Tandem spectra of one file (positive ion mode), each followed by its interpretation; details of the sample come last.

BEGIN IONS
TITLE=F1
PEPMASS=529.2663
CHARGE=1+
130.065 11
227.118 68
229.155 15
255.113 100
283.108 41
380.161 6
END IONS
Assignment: Ion C27H37N4O7+, likely [M+H]+ of C27H36N4O7; structure open. This ion alone may not settle the call. (p = 0.80). RT = 3.4 min.
Peak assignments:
  m/z 130.065 C9H8N+
  m/z 227.118 C14H15N2O+
  m/z 229.155 C11H21N2O3+
  m/z 255.113 C15H15N2O2+
  m/z 283.108 C16H15N2O3+
  m/z 380.161 C21H22N3O4+

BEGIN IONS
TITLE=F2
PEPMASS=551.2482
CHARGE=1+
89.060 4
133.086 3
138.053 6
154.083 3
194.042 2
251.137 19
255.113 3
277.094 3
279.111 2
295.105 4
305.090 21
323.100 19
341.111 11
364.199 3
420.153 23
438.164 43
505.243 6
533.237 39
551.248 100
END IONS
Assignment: Ion C27H36N4NaO7+, likely [M+Na]+ of C27H36N4O7; structure open. (p = 0.86). RT = 3.5 min.
Peak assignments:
  m/z 138.053 C5H9NNaO2+
  m/z 194.042 C7H9NNaO4+
  m/z 251.137 C11H20N2NaO3+
  m/z 255.113 C15H15N2O2+
  m/z 295.105 C15H16N2NaO3+
  m/z 341.111 C16H18N2NaO5+
  m/z 364.199 C20H27N3NaO2+
  m/z 420.153 C21H23N3NaO5+
  m/z 438.164 C21H25N3NaO6+
  m/z 505.243 C26H34N4NaO5+ (CH2O2 lost)
  m/z 533.237 C27H34N4NaO6+ (H2O lost)
  m/z 551.248 C27H36N4NaO7+ precursor

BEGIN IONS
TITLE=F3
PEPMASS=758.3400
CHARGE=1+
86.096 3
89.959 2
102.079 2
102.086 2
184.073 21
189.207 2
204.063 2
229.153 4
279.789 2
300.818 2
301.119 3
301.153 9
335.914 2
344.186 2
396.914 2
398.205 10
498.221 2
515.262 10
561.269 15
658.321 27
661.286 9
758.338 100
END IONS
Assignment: Low-mass fragments fit 86.096 C5H12N+. RT = 3.5 min

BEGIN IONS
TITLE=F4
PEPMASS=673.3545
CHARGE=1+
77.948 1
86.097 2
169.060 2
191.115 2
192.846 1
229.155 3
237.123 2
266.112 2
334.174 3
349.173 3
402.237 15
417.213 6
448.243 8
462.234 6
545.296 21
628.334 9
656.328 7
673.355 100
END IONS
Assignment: Tentative composition C31H50N6NaO9+. (p = 0.51). RT = 3.5 min.
Peak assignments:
  m/z 86.097 C5H12N+
  m/z 169.060 C7H9N2O3+
  m/z 229.155 C11H21N2O3+
  m/z 237.123 C12H17N2O3+
  m/z 266.112 C10H17N3NaO4+
  m/z 334.174 C15H25N3NaO4+
  m/z 628.334 C30H47N5NaO8+ (CH3NO lost)
  m/z 656.328 C31H47N5NaO9+ (NH3 lost)
  m/z 673.355 C31H50N6NaO9+ precursor

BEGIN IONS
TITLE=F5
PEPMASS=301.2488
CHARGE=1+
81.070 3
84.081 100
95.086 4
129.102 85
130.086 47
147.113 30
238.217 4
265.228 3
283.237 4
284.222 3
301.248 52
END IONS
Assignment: [M+H]+ of C16H32N2O3; best candidate, uncertain: Lys-C10:0, CCCCCCCCCC(=O)NC(CCCCN)C(=O)O. Likely class: Carboxylic acids and derivatives. (p = 0.66). RT = 3.5 min.
Peak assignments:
  m/z 84.081 C5H10N+
  m/z 129.102 C6H13N2O+
  m/z 130.086 C6H12NO2+
  m/z 147.113 C6H15N2O2+
  m/z 238.217 C15H28NO+ (CH5NO2 lost)
  m/z 283.237 C16H31N2O2+ (H2O lost)
  m/z 301.248 C16H33N2O3+ precursor
Candidates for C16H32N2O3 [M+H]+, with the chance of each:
  Lys-C10:0, CCCCCCCCCC(=O)NC(CCCCN)C(=O)O (66%)
  something else (34%)

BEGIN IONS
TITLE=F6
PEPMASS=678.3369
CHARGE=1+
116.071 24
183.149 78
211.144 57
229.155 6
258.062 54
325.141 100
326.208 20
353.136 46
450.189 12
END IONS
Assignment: Low-mass fragments fit 116.071 C5H10NO2+. Ranked ion formulas (unconfirmed): C35H49N3NaO9+, score 0.28. RT = 3.5 min

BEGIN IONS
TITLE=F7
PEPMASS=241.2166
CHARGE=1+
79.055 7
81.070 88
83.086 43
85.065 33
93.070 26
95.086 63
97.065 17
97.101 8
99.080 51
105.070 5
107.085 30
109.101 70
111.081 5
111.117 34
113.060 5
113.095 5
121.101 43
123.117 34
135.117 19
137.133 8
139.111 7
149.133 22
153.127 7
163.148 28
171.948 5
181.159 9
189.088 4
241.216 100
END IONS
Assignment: Ion C15H29O2+, likely [M+H]+ of C15H28O2; structure open. (p = 0.87). RT = 3.5 min.
Peak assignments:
  m/z 79.055 C6H7+
  m/z 81.070 C6H9+
  m/z 83.086 C6H11+
  m/z 85.065 C5H9O+
  m/z 93.070 C7H9+
  m/z 95.086 C7H11+
  m/z 97.065 C6H9O+
  m/z 97.101 C7H13+
  m/z 99.080 C6H11O+
  m/z 105.070 C8H9+
  m/z 107.085 C8H11+
  m/z 109.101 C8H13+
  m/z 111.081 C7H11O+
  m/z 111.117 C8H15+
  m/z 113.060 C6H9O2+
  m/z 113.095 C7H13O+
  m/z 121.101 C9H13+
  m/z 123.117 C9H15+
  m/z 137.133 C10H17+
  m/z 139.111 C9H15O+
  m/z 153.127 C10H17O+ (C5H12O lost)
  m/z 163.148 C12H19+ (C3H10O2 lost)
  m/z 181.159 C12H21O+ (C3H8O lost)
  m/z 241.216 C15H29O2+ precursor

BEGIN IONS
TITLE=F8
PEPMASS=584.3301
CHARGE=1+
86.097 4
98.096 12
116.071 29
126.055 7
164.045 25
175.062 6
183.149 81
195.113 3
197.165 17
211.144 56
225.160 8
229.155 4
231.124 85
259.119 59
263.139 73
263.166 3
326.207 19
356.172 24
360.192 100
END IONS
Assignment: Low-mass fragments fit 126.055 C6H8NO2+, 116.071 C5H10NO2+, 98.096 C6H12N+. RT = 3.6 min

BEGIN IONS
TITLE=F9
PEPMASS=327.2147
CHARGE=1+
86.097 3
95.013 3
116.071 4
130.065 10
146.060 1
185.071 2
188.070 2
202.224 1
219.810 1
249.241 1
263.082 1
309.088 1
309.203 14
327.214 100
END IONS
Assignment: Precursor loses H2O to 309.203. Low-mass fragments fit 130.065 C9H8N+, 116.071 C5H10NO2+, 95.013 C5H3O2+, 86.097 C5H12N+. Often a marker: 130.065 (indole methylene), 86.097 (leucine or isoleucine immonium); isomers are possible. RT = 3.6 min

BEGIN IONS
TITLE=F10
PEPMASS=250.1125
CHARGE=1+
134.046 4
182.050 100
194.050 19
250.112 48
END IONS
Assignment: [M+H]+ of C11H15N5S; best candidate, uncertain: N-(3-methylbut-2-enyl)-2-methylsulfanyl-7H-purin-6-amine, CSc1nc(NCC=C(C)C)c2[nH]cnc2n1. (p = 0.61). RT = 3.6 min.
Peak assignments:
  m/z 134.046 C5H4N5+
  m/z 182.050 C6H8N5S+ (C5H8 lost)
  m/z 194.050 C7H8N5S+ (C4H8 lost)
  m/z 250.112 C11H16N5S+ precursor
Candidates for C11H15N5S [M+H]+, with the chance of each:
  N-(3-methylbut-2-enyl)-2-methylsulfanyl-7H-purin-6-amine, CSc1nc(NCC=C(C)C)c2[nH]cnc2n1 (61%)
  something else (39%)

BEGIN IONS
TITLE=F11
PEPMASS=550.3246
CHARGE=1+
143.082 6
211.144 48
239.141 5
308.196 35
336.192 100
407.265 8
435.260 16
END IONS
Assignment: Tentative composition C27H44N5O7+. This ion alone may not settle the call. (p = 0.79). RT = 3.6 min.
Peak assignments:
  m/z 143.082 C6H11N2O2+
  m/z 211.144 C11H19N2O2+
  m/z 308.196 C16H26N3O3+
  m/z 336.192 C17H26N3O4+
  m/z 407.265 C21H35N4O4+
  m/z 435.260 C22H35N4O5+

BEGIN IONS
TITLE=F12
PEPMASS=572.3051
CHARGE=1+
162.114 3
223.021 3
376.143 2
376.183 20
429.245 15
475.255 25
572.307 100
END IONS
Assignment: Tentative composition C27H43N5NaO7+. (p = 0.81). RT = 3.6 min.
Peak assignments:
  m/z 223.021 C8H8NaO6+
  m/z 475.255 C24H35N4O6+ (C3H8NNaO lost)
  m/z 572.307 C27H43N5NaO7+ precursor

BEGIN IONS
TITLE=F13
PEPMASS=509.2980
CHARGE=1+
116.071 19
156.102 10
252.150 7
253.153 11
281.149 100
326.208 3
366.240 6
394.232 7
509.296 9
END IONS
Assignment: Ion C25H41N4O7+, likely [M+H]+ of C25H40N4O7; structure open. Likely class: Polypeptides. (p = 0.90). RT = 3.6 min.
Peak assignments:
  m/z 116.071 C5H10NO2+
  m/z 156.102 C8H14NO2+
  m/z 252.150 C16H18N3+
  m/z 281.149 C14H21N2O4+
  m/z 366.240 C19H32N3O4+
  m/z 509.296 C25H41N4O7+ precursor

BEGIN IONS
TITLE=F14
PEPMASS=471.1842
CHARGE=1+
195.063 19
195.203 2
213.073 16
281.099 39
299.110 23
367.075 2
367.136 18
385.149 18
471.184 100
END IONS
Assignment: [M+Na]+ of C20H32O11, probably CC(O)CC(=O)OC(C)CC(=O)OC(C)CC(=O)OC(C)CC(=O)OC(C)CC(=O)O. Likely class: Carboxylic acids and derivatives. (p = 0.78). RT = 3.6 min.
Peak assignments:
  m/z 195.063 C8H12NaO4+
  m/z 213.073 C8H14NaO5+
  m/z 281.099 C12H18NaO6+
  m/z 299.110 C12H20NaO7+
  m/z 367.136 C16H24NaO8+
  m/z 471.184 C20H32NaO11+ precursor
Candidates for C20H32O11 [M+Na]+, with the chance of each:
  CC(O)CC(=O)OC(C)CC(=O)OC(C)CC(=O)OC(C)CC(=O)OC(C)CC(=O)O (78%)
  something else (22%)

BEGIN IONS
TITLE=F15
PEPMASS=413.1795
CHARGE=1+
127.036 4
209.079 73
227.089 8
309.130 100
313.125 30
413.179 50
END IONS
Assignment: Tentative composition C18H30NaO9+. A better scan would help confirm this. (p = 0.51). RT = 3.7 min.
Peak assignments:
  m/z 127.036 C4H8NaO3+
  m/z 209.079 C9H14NaO4+
  m/z 227.089 C9H16NaO5+
  m/z 309.130 C14H22NaO6+
  m/z 313.125 C13H22NaO7+
  m/z 413.179 C18H30NaO9+ precursor

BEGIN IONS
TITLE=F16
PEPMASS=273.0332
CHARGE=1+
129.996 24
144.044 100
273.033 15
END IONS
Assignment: [M+H]+ of C13H8N2O3S, probably Indolokine A5, O=C(O)c1csc(C(=O)c2c[nH]c3ccccc23)n1. Likely class: Indoles and derivatives. (p = 0.73). RT = 3.7 min.
Peak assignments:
  m/z 129.996 C4H4NO2S+ from *c1nc(C(=O)O)cs1
  m/z 144.044 C9H6NO+ from *C(=O)c1c[nH]c2ccccc12
  m/z 273.033 C13H9N2O3S+ precursor
Candidates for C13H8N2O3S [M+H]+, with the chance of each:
  Indolokine A5, O=C(O)c1csc(C(=O)c2c[nH]c3ccccc23)n1 (73%)
  1H-indole-3-carbonyl 1,3-thiazole-4-carboxylate, O=C(OC(=O)c1c[nH]c2ccccc12)c1cscn1 (3%)
  something else (24%)

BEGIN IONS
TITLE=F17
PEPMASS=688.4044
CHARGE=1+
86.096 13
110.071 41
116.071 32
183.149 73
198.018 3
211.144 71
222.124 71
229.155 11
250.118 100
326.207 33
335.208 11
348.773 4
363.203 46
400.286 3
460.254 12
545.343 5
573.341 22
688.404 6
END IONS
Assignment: Tentative composition C34H54N7O8+. (p = 0.54). RT = 3.7 min.
Peak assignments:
  m/z 86.096 C5H12N+
  m/z 110.071 C5H8N3+
  m/z 116.071 C5H10NO2+
  m/z 183.149 C10H19N2O+
  m/z 211.144 C11H19N2O2+
  m/z 222.124 C11H16N3O2+
  m/z 229.155 C11H21N2O3+
  m/z 250.118 C12H16N3O3+
  m/z 326.207 C16H28N3O4+
  m/z 335.208 C17H27N4O3+
  m/z 460.254 C23H34N5O5+
  m/z 545.343 C28H45N6O5+
  m/z 688.404 C34H54N7O8+ precursor

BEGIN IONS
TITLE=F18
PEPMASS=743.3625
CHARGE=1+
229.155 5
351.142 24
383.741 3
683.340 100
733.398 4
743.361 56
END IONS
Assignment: Ion C38H56NaO13+, likely [M+Na]+ of C38H56O13; structure open. Likely class: Steroids and steroid derivatives. (p = 0.89). RT = 3.7 min.
Peak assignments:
  m/z 351.142 C16H24NaO7+
  m/z 683.340 C36H52NaO11+ (C2H4O2 lost)
  m/z 743.361 C38H56NaO13+ precursor
Candidates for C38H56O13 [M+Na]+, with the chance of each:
  Cucurbitacin B 2-O-beta-D-glucoside, CC(=O)OC(C)(C)C=CC(=O)C(C)(O)C1C(O)CC2(C)C3CC=C4C(CC(OC5OC(CO)C(O)C(O)C5O)C(=O)C4(C)C)C3(C)C(=O)CC12C (30%)
  CC(=O)OC(C)(C)CCC(=O)C(C)(O)C1C(OC2OC(CO)C(O)C(O)C2O)CC2(C)C3CC=C4C(C=C(O)C(=O)C4(C)C)C3(C)C(=O)CC12C (7%)
  something else (63%)

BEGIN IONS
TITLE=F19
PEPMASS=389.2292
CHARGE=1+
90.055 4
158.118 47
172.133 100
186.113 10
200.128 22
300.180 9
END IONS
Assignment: Tentative composition C18H33N2O7+. (p = 0.66). RT = 3.7 min.
Peak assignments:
  m/z 90.055 C3H8NO2+
  m/z 158.118 C8H16NO2+
  m/z 172.133 C9H18NO2+
  m/z 186.113 C9H16NO3+
  m/z 200.128 C10H18NO3+
  m/z 300.180 C15H26NO5+ (C3H7NO2 lost)

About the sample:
Organism or sample type: Bacillus cereus
MS platform: Q Exactive
Preparation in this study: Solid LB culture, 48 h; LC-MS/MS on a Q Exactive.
Sample metadata: time: 48 h; strain: AH187; medium: LB agar
Data set: Baccereus
MassIVE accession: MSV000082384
